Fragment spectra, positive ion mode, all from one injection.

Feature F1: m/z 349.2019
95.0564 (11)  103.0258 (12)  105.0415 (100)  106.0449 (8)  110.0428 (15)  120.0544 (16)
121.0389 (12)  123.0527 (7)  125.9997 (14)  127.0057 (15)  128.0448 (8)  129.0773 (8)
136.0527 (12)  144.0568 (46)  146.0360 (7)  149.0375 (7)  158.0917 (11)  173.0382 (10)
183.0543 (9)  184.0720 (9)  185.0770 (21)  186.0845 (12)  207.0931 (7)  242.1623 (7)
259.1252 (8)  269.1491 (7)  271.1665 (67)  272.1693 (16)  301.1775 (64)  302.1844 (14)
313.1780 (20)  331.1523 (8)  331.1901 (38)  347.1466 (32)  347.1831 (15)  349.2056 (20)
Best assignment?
Best ion formula, uncertain: C20H29O5+. Some main peaks are unassigned, so the spectrum may be mixed. Eluted at 3.0 min.

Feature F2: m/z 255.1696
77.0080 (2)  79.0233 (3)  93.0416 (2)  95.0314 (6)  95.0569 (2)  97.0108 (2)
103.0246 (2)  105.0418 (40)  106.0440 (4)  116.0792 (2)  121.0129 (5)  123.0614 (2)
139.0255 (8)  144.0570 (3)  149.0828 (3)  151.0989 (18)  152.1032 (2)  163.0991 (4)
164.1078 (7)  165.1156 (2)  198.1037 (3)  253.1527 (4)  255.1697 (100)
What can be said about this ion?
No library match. Tentative formulas, best first: C13H23N2O3+ 0.09. Fragments with one fitting formula: 164.1078 C10H14NO+. Eluted at 3.3 min.

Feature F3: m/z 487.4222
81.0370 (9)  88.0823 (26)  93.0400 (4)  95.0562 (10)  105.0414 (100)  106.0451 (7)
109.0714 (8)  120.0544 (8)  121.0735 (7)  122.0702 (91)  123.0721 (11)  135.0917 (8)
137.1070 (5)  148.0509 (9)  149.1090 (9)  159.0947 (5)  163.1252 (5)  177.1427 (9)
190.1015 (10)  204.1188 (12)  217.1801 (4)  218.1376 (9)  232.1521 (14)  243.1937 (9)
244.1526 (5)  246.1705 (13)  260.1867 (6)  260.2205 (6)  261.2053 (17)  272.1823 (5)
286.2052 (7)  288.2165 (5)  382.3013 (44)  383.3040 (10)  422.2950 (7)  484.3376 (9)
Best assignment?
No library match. No formula scored well. Fragments with one fitting formula: 137.1070 C8H13N2+, 135.0917 C8H11N2+. Eluted at 5.5 min.

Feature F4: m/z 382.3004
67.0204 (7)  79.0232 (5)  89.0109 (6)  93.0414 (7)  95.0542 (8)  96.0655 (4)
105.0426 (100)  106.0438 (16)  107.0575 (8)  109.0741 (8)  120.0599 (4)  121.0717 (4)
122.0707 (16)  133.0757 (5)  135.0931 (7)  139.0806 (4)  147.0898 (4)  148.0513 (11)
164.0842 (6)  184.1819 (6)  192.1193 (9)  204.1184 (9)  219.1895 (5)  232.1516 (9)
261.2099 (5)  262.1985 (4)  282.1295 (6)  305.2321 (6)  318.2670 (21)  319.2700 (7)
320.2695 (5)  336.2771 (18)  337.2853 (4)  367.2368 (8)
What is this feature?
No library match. No formula scored well. Fragments with one fitting formula: 133.0757 C8H9N2+, 122.0707 C6H8N3+. Eluted at 5.5 min.

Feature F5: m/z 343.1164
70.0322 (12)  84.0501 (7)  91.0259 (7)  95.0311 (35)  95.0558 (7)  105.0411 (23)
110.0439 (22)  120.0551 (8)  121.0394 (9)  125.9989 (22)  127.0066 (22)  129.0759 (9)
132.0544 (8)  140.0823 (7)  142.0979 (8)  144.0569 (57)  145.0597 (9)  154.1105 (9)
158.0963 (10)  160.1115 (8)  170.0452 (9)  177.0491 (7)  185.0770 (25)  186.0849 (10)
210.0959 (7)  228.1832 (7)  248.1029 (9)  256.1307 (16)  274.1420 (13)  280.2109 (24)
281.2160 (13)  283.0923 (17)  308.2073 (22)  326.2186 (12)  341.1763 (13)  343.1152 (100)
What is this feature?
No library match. No formula scored well. Fragments with one fitting formula: 160.1115 C11H14N+, 158.0963 C11H12N+, 120.0551 C6H6N3+. Eluted at 3.0 min.

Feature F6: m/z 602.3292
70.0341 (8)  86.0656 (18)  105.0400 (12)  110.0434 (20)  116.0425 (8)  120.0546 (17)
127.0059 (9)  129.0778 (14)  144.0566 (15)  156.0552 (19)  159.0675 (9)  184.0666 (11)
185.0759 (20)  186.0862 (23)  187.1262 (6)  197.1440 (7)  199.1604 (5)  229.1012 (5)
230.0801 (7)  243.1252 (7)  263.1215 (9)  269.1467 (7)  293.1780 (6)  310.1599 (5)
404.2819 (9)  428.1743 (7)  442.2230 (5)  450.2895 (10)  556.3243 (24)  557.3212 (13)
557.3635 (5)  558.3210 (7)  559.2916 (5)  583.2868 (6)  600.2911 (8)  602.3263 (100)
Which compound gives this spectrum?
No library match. No formula scored well. Mass differences fit CH2O2 to 556.3243. Fragments with one fitting formula: 156.0552 C9H6N3+. Eluted at 3.4 min.

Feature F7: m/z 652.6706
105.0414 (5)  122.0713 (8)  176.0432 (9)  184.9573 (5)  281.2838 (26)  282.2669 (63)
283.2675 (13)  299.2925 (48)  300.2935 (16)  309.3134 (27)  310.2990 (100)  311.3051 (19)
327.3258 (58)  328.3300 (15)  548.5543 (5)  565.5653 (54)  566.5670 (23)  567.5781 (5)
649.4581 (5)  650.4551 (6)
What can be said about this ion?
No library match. Tentative formulas, best first: C41H86N3O2+ 0.10. Eluted at 7.3 min.

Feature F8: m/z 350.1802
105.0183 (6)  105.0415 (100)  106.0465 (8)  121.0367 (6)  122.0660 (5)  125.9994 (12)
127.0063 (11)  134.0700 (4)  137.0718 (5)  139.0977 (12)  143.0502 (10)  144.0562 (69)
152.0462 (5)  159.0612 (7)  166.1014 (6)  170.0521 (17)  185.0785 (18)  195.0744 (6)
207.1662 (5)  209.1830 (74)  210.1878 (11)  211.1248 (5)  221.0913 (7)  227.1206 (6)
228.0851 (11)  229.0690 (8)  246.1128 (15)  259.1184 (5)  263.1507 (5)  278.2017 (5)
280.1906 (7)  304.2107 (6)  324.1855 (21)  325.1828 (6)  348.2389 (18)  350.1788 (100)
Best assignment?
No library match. No formula scored well. Fragments with one fitting formula: 139.0977 C6H11N4+, 105.0183 C3H5O4+. Eluted at 4.3 min.

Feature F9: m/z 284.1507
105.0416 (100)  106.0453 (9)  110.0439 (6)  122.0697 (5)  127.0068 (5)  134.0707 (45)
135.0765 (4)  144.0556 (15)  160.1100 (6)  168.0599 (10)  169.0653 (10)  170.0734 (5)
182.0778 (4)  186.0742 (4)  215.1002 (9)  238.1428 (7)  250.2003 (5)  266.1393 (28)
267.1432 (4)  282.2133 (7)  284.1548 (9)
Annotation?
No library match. No formula scored well. Mass differences fit H2O to 266.1393. Fragments with one fitting formula: 134.0707 C7H8N3+. Eluted at 3.4 min.

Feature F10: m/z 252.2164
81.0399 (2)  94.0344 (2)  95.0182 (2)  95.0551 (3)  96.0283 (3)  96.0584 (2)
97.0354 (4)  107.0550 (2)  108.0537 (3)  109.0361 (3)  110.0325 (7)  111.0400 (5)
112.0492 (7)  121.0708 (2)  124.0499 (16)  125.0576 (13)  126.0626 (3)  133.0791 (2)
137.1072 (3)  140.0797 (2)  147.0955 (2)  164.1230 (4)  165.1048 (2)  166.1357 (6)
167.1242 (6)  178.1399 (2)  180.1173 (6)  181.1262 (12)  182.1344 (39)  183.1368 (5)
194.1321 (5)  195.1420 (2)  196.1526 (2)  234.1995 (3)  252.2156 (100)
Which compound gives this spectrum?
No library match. No formula scored well. Fragments with one fitting formula: 137.1072 C8H13N2+. Eluted at 5.2 min.

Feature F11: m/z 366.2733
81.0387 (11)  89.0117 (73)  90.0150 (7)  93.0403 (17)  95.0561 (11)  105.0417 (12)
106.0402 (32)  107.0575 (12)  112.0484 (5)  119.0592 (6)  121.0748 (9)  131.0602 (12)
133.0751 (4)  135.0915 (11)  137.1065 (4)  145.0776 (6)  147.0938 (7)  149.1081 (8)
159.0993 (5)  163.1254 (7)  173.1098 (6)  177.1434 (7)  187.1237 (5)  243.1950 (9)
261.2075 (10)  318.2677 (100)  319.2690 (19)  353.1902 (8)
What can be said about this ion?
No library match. No formula scored well. Fragments with one fitting formula: 135.0915 C8H11N2+, 131.0602 C8H7N2+. Eluted at 5.3 min.

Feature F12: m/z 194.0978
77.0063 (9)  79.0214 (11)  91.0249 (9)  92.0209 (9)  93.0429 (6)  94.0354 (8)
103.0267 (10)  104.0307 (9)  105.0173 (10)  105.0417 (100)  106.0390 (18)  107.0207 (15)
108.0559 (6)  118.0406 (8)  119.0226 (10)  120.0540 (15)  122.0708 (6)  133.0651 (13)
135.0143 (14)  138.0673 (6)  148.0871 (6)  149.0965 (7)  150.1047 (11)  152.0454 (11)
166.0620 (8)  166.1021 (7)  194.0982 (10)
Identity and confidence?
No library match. No formula scored well. Eluted at 3.9 min.

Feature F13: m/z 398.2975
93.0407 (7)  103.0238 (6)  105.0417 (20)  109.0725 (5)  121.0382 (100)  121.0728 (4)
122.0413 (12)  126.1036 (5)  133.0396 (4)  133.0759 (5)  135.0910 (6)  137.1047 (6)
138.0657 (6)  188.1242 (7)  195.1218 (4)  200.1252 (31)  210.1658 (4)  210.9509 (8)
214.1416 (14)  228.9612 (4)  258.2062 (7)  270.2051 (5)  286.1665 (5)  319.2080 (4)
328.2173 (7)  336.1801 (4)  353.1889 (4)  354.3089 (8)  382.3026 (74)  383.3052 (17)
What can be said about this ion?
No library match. No formula scored well. Fragments with one fitting formula: 138.0657 C6H8N3O+, 135.0910 C8H11N2+, 133.0759 C8H9N2+. Eluted at 5.0 min.

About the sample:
Species named by the depositors: Several mushrooms species
Instrument: impact HD
Extract: methanol
Setting: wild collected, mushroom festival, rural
Material: mushroom fruiting body tissue
Study: Mount Pisgah Mushrooms 2019 Samples
